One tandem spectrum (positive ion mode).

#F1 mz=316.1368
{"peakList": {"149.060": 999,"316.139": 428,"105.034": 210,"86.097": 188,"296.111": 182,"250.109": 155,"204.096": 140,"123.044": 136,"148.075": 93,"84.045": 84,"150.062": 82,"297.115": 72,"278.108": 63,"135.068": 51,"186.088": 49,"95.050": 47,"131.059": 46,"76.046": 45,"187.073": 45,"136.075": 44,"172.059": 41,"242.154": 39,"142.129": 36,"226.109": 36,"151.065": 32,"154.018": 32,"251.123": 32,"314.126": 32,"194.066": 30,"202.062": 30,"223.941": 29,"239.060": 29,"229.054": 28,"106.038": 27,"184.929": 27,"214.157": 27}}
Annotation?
Low-mass fragments fit 123.044 C7H7O2+, 86.097 C5H12N+, 84.045 C4H6NO+. No formula scored well. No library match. Elutes at 0.7 min.

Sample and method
Species: Homo sapiens
Instrument: maXis
Preparation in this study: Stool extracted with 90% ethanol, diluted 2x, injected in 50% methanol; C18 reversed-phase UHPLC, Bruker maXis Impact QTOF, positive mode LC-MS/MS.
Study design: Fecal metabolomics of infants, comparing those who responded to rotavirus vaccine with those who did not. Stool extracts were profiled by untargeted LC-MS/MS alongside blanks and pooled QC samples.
Cesarean delivery: No
Treatment: antibiotic use: <6 months
Extract: 90% ethanol
Material: stool
Clinical group: rotavirus vaccine responder
Project: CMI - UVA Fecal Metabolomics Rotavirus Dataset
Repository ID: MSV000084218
